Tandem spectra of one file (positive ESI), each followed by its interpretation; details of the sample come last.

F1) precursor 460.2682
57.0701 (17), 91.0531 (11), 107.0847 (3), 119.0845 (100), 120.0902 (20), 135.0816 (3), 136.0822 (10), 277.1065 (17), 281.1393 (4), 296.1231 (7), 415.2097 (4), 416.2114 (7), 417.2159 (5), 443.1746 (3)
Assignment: Low-mass fragments fit 119.0845 C9H11+, 57.0701 C4H9+. Elutes at 1385 s.

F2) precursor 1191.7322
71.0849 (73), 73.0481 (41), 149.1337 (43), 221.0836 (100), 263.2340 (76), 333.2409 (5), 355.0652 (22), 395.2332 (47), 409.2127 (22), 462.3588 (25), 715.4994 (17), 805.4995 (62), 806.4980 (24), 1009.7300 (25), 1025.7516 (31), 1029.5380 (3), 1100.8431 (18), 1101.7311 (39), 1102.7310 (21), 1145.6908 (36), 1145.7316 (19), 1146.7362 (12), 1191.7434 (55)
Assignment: Mass differences fit CH2O2 to 1145.7316, C2H6O to 1145.6908. Low-mass fragments fit 71.0849 C5H11+. Elutes at 1236 s.

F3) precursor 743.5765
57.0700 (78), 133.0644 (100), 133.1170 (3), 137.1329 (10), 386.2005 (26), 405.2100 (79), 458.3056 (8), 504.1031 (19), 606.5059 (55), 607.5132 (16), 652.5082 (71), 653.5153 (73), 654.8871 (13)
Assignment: Low-mass fragments fit 137.1329 C10H17+, 57.0700 C4H9+. Elutes at 1210 s.

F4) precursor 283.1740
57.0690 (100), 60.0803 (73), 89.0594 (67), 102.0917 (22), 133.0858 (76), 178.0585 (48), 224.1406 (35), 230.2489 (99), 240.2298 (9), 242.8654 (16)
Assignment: [M+H]+ of C12H26O7; best candidate, uncertain: Hexaethylene glycol, OCCOCCOCCOCCOCCOCCO. Much of the strong signal is not assigned to this ion. Elutes at 1195 s.

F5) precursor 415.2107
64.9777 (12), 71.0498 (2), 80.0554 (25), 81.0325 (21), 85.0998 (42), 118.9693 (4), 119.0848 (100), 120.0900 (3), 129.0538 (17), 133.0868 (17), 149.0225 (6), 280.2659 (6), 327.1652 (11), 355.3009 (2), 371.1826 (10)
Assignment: Best ion formula, uncertain: C24H31O6+. Elutes at 1144 s.
Fragment ions: 371.1826 = C22H27O5+ (C2H4O lost) | 149.0225 = C8H5O3+ | 129.0538 = C6H9O3+ | 119.0848 = C9H11+ | 81.0325 = C5H5O+

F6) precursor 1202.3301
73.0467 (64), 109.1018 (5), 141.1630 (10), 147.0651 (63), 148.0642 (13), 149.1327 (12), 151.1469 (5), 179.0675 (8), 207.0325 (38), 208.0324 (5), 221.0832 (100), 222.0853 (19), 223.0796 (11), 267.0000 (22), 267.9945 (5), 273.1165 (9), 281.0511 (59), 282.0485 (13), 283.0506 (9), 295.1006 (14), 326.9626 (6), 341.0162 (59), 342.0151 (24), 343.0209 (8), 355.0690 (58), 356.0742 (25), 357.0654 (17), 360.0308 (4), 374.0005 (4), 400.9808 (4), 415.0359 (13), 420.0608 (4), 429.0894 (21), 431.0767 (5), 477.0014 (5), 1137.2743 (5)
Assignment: Low-mass fragments fit 149.1327 C11H17+, 141.1630 C10H21+. Elutes at 1415 s.

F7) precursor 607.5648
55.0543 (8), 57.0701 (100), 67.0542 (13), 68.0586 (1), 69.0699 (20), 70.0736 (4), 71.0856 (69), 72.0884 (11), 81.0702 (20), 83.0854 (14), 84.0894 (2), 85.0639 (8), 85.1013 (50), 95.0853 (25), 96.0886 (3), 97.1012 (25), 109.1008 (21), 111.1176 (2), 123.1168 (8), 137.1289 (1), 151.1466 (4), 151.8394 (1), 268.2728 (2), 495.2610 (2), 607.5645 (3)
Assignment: Likely formula C39H76O5 ([M+H-H2O]+, ion C39H75O4+). Class: Glycerolipids. Elutes at 1487 s.
Fragment ions: 607.5645 = C39H75O4+ precursor | 123.1168 = C9H15+ | 109.1008 = C8H13+ | 97.1012 = C7H13+ | 95.0853 = C7H11+ | 85.1013 = C6H13+ | 85.0639 = C5H9O+ | 83.0854 = C6H11+ | 81.0702 = C6H9+ | 71.0856 = C5H11+ | 69.0699 = C5H9+ | 67.0542 = C5H7+ | 57.0701 = C4H9+ | 55.0543 = C4H7+

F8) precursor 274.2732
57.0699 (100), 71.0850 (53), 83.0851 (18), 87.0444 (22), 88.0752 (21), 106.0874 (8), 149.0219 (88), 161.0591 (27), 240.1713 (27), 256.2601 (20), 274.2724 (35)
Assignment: Best ion formula, uncertain: C16H36NO2+. This spectrum alone may not be enough to confirm it. Elutes at 1057 s.
Ranked candidates for C16H35NO2 [M+H]+: Lauryldiethanolamine, CCCCCCCCCCCCN(CCO)CCO 0.49 | other 0.51
Fragment ions: 274.2724 = C16H36NO2+ precursor | 88.0752 = C4H10NO+ (C12H26O lost) | 87.0444 = C4H7O2+ (C12H29N lost) | 83.0851 = C6H11+ (C10H25NO2 lost) | 71.0850 = C5H11+ | 57.0699 = C4H9+

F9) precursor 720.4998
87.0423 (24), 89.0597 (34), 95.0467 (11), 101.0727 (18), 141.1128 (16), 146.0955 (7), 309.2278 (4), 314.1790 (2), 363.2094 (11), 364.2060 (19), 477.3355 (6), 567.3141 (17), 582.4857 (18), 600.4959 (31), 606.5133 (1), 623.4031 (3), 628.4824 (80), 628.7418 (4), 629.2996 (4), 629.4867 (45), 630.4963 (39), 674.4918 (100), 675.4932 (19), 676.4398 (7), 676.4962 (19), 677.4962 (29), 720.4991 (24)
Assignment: Mass differences fit HNCO to 677.4962, CH2O2 to 674.4918. Low-mass fragments fit 146.0955 C10H12N+, 141.1128 C6H13N4+, 89.0597 C4H9O2+. Elutes at 1218 s.

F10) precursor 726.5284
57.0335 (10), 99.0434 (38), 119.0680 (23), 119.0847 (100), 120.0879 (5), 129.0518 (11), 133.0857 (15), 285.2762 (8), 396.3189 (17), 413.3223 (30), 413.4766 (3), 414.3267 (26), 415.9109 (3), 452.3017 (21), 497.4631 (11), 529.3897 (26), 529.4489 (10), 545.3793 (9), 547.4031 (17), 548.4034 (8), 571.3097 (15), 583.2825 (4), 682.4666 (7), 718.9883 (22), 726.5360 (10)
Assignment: Low-mass fragments fit 119.0847 C9H11+, 57.0335 C3H5O+. Elutes at 1200 s.

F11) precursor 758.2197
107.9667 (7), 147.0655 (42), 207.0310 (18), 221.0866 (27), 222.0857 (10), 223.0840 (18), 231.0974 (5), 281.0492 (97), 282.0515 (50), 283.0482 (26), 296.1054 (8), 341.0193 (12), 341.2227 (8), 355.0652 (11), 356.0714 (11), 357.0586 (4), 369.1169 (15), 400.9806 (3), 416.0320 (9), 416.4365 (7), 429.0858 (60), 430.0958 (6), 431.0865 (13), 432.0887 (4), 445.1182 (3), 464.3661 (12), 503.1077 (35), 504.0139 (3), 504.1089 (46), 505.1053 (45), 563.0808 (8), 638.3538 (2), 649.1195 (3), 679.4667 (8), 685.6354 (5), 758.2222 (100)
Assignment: Likely siloxane background ion. Elutes at 1508 s.

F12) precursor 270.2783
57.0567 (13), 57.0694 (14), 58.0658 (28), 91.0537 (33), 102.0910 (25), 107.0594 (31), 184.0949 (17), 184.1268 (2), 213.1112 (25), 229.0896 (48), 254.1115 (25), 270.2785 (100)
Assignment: Best ion formula, uncertain: C17H36NO+. This scan alone may not settle the call. Elutes at 1182 s.

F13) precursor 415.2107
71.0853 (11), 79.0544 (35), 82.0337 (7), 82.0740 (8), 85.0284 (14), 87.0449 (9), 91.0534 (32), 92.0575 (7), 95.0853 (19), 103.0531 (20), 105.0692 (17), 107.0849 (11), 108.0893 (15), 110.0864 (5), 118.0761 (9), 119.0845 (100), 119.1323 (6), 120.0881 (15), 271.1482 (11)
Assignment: Best ion formula, uncertain: C24H31O6+. Elutes at 1340 s.
Ranked candidates for C24H32O7 [M+H-H2O]+: Schizandrin, COc1cc2c(c(OC)c1OC)-c1c(cc(OC)c(OC)c1OC)CC(C)(O)C(C)C2 0.17 | other 0.83
Fragment ions: 271.1482 = C21H19+ (C3H12O6 lost) | 119.0845 = C9H11+ | 107.0849 = C8H11+ | 105.0692 = C8H9+ | 103.0531 = C8H7+ | 95.0853 = C7H11+ | 91.0534 = C7H7+ | 87.0449 = C4H7O2+ | 85.0284 = C4H5O2+ | 79.0544 = C6H7+ | 71.0853 = C5H11+

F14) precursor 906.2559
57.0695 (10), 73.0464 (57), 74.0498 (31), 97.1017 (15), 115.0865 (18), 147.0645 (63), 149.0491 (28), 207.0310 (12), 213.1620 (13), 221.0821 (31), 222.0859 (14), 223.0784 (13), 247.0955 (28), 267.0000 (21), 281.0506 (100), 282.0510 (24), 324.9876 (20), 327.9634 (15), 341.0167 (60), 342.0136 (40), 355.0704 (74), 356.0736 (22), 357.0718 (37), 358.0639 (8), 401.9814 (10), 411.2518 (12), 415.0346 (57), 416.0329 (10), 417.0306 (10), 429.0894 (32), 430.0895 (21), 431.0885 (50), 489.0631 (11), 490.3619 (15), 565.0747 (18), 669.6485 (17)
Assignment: Low-mass fragments fit 115.0865 C5H11N2O+, 97.1017 C7H13+, 57.0695 C4H9+. Elutes at 1297 s.

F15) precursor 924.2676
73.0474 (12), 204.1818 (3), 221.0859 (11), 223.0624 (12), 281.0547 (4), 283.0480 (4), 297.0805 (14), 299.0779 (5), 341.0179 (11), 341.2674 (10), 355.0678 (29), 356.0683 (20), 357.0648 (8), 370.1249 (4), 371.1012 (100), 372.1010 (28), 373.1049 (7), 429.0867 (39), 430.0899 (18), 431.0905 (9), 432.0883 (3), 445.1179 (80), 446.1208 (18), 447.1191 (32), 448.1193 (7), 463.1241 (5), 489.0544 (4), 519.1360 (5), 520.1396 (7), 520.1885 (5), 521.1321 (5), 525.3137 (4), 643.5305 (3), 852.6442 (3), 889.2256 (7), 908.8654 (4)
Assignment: Likely siloxane background ion. This scan alone may not settle the call. Elutes at 1309 s.

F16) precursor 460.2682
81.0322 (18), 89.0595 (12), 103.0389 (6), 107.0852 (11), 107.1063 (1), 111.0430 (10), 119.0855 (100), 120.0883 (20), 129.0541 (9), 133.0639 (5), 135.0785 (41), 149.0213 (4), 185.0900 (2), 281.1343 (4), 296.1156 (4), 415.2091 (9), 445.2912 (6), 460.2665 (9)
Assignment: The ion is C26H38NO6+. This scan alone may not settle the call. Elutes at 1409 s.
Ranked candidates: Cinobufagin, CC(=O)OC1C(c2ccc(=O)oc2)C2(C)CCC3C(CCC4CC(O)CCC43C)C23OC13 as [M+NH4]+ 0.30 | Militarinone A, CCC(C)CC(C)C=C(C)C=CC=CC(=O)c1c(O)c(C2(O)CCC(O)CC2)cn(O)c1=O as [M+H]+ 0.04 | other 0.66
Fragment ions: 460.2665 = C26H38NO6+ precursor | 415.2091 = C24H31O6+ (C2H7N lost) | 133.0639 = C9H9O+ | 129.0541 = C6H9O3+ | 119.0855 = C9H11+ | 111.0430 = C6H7O2+ | 107.0852 = C8H11+ | 103.0389 = C4H7O3+

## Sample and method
Organism or sample type: Tolypocladium inflatum
MS platform: 6545 Q-TOF LC/MS
Study design: Prefractions and HPLC fractions from four Tolypocladium fungal species were analysed by LC-MS and molecular networking to find peptaibols and related peptides such as tolypocladamide. The runs include methanol blanks and successive fractionation steps of T. inflatum.
Preparation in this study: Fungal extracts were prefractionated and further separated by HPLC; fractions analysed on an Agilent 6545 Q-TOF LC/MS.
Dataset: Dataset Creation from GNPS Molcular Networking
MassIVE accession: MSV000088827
